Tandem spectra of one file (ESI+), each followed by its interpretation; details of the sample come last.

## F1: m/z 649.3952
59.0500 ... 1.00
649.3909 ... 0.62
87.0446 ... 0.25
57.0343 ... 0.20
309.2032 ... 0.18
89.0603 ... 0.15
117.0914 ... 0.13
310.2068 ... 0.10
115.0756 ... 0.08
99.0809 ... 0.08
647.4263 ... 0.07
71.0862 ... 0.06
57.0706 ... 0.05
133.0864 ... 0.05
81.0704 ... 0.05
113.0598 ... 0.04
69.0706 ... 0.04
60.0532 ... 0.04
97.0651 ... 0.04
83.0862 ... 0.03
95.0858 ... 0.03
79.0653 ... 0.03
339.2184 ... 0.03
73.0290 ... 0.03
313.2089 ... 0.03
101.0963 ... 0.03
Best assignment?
By mass alone: 117.0914 C6H13O2+, 115.0756 C6H11O2+, 99.0809 C6H11O+, 89.0603 C4H9O2+, 87.0446 C4H7O2+, 71.0862 C5H11+, 59.0500 C3H7O+, 57.0706 C4H9+, 57.0343 C3H5O+. Often a marker: 89.0603 (polyethylene glycol unit); isomers are possible. No formula scored well. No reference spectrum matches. Observed at 1681 s.

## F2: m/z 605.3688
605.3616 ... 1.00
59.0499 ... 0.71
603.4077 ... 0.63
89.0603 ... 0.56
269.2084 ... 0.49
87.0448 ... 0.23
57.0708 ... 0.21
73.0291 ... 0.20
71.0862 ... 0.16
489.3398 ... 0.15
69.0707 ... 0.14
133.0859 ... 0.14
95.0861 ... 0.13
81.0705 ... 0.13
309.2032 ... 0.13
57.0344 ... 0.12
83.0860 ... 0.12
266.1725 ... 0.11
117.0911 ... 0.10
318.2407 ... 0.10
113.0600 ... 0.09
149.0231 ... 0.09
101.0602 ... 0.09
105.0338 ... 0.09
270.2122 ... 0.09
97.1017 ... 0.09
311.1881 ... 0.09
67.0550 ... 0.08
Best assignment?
By mass alone: 113.0600 C6H9O2+, 101.0602 C5H9O2+, 97.1017 C7H13+, 95.0861 C7H11+, 89.0603 C4H9O2+, 87.0448 C4H7O2+, 83.0860 C6H11+, 81.0705 C6H9+, 73.0291 C3H5O2+, 71.0862 C5H11+, 69.0707 C5H9+, 67.0550 C5H7+, 59.0499 C3H7O+. Often a marker: 89.0603 (polyethylene glycol unit); isomers are possible. No formula scored well. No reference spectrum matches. Observed at 1681 s.

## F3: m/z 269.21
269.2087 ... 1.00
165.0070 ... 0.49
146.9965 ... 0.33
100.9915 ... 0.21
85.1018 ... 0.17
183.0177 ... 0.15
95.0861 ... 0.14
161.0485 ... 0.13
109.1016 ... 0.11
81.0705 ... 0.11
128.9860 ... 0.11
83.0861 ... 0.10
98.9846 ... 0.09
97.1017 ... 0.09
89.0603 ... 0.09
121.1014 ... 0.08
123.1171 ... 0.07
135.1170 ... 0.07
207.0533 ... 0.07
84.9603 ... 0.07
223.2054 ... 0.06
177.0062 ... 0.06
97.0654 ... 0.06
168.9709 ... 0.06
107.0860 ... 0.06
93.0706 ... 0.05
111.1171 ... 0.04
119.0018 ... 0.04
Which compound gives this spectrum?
By mass alone: 135.1170 C10H15+, 123.1171 C9H15+, 121.1014 C9H13+, 111.1171 C8H15+, 109.1016 C8H13+, 107.0860 C8H11+, 97.1017 C7H13+, 97.0654 C6H9O+, 95.0861 C7H11+, 93.0706 C7H9+, 89.0603 C4H9O2+, 85.1018 C6H13+, 83.0861 C6H11+, 81.0705 C6H9+. Often a marker: 89.0603 (polyethylene glycol unit); isomers are possible. No formula scored well. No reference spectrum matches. Observed at 1680 s.

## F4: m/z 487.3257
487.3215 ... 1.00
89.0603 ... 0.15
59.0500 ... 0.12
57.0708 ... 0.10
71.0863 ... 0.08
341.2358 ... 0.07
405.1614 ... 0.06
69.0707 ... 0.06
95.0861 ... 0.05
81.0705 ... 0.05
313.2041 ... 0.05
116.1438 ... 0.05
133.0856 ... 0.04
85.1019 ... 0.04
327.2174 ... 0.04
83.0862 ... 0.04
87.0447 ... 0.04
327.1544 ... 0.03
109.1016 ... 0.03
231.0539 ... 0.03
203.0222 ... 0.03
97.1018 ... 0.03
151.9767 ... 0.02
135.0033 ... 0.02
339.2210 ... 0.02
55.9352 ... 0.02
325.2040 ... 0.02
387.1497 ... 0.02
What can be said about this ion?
By mass alone: 116.1438 C7H18N+, 109.1016 C8H13+, 97.1018 C7H13+, 95.0861 C7H11+, 89.0603 C4H9O2+, 87.0447 C4H7O2+, 85.1019 C6H13+, 83.0862 C6H11+, 81.0705 C6H9+, 71.0863 C5H11+, 69.0707 C5H9+, 59.0500 C3H7O+. Often a marker: 89.0603 (polyethylene glycol unit); isomers are possible. No formula scored well. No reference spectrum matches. Observed at 1680 s.

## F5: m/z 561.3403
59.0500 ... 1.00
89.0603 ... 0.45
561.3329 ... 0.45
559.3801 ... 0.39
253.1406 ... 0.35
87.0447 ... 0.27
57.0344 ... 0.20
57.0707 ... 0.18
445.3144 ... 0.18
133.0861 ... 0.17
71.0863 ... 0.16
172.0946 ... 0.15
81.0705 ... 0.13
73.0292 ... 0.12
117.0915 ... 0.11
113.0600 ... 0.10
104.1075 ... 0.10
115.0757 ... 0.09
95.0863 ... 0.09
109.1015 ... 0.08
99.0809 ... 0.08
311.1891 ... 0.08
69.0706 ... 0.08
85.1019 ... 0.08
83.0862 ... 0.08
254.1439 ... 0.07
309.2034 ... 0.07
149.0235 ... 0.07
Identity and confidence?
By mass alone: 133.0861 C6H13O3+, 117.0915 C6H13O2+, 115.0757 C6H11O2+, 113.0600 C6H9O2+, 109.1015 C8H13+, 104.1075 C5H14NO+, 99.0809 C6H11O+, 95.0863 C7H11+, 89.0603 C4H9O2+, 87.0447 C4H7O2+, 85.1019 C6H13+, 83.0862 C6H11+, 81.0705 C6H9+, 73.0292 C3H5O2+, 71.0863 C5H11+, 69.0706 C5H9+, 59.0500 C3H7O+. Often a marker: 133.0861 (polyethylene glycol unit), 89.0603 (polyethylene glycol unit); isomers are possible. No formula scored well. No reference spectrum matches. Observed at 1680 s.

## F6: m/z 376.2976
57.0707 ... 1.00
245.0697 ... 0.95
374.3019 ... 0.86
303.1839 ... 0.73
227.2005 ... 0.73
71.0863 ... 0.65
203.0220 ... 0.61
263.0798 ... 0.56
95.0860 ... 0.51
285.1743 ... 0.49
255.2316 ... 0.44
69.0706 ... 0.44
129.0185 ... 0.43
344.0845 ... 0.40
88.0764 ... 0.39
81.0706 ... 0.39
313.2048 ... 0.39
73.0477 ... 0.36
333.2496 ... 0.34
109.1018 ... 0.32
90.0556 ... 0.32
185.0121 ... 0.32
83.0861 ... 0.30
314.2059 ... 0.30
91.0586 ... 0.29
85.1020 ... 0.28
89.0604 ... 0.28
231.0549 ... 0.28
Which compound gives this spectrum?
By mass alone: 109.1018 C8H13+, 95.0860 C7H11+, 90.0556 C3H8NO2+, 89.0604 C4H9O2+, 88.0764 C4H10NO+, 85.1020 C6H13+, 83.0861 C6H11+, 81.0706 C6H9+, 71.0863 C5H11+, 69.0706 C5H9+. Often a marker: 89.0604 (polyethylene glycol unit); isomers are possible. No formula scored well. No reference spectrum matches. Observed at 1680 s.

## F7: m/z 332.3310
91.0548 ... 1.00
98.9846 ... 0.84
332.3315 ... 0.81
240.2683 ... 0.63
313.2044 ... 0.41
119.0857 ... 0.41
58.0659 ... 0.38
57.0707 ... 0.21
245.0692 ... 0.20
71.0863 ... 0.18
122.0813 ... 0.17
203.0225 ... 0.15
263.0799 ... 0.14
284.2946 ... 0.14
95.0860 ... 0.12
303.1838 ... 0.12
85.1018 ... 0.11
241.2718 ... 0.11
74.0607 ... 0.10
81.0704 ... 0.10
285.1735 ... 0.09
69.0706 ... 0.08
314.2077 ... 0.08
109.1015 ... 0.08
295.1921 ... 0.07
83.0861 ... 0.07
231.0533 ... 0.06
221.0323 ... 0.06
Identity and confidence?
By mass alone: 122.0813 C4H12NO3+, 119.0857 C9H11+, 109.1015 C8H13+, 95.0860 C7H11+, 91.0548 C7H7+, 85.1018 C6H13+, 83.0861 C6H11+, 81.0704 C6H9+, 74.0607 C3H8NO+, 71.0863 C5H11+, 69.0706 C5H9+, 58.0659 C3H8N+, 57.0707 C4H9+. Often a marker: 91.0548 (benzyl or tropylium); isomers are possible. No formula scored well. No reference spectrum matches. Observed at 1682 s.

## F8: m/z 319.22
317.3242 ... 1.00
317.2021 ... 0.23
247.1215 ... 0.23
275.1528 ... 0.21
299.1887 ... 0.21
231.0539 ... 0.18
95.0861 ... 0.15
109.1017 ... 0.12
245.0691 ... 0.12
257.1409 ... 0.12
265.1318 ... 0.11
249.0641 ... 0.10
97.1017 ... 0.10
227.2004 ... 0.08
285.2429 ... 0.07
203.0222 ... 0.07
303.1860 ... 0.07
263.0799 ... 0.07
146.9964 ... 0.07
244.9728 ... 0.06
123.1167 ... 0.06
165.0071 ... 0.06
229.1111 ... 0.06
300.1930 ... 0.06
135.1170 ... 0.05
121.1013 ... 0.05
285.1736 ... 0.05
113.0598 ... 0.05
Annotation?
By mass alone: 135.1170 C10H15+, 123.1167 C9H15+, 121.1013 C9H13+, 113.0598 C6H9O2+, 109.1017 C8H13+, 97.1017 C7H13+, 95.0861 C7H11+. No formula scored well. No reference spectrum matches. Observed at 1679 s.

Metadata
Organism: Theonella swinhoei
Instrument: Q Exactive
Study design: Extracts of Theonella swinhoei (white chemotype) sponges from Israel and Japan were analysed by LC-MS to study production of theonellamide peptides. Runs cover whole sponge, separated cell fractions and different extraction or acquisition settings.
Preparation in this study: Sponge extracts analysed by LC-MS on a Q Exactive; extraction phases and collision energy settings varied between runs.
Data set: Theonella swinhoei (white chemotype)
Accession: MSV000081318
